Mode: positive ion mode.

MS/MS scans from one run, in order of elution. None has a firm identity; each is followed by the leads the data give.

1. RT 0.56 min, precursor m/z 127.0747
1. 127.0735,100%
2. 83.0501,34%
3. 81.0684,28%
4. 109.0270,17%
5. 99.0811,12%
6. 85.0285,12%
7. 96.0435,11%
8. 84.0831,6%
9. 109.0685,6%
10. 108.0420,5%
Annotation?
Ion formula C7H11O2+; adduct and structure open. This scan alone may not settle the call.

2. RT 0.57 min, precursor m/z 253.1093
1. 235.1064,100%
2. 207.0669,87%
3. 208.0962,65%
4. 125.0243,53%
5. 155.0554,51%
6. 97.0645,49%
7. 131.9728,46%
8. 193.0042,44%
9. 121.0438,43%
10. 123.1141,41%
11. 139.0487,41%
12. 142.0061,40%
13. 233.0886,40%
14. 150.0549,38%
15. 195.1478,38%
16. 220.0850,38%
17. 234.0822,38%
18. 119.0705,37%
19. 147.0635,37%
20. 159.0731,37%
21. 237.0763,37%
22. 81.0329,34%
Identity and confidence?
Neutral losses: C2H6O to 207.0669. Low-mass fragments fit 97.0645 C6H9O+, 81.0329 C5H5O+.

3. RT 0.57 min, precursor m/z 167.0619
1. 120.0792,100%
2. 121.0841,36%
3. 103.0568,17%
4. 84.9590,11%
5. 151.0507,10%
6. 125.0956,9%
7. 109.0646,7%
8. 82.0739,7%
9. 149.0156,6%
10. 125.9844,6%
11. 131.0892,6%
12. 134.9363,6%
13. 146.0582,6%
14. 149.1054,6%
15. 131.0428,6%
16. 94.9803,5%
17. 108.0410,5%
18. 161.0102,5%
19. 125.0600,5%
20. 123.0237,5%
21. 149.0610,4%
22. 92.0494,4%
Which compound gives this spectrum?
Not annotated.
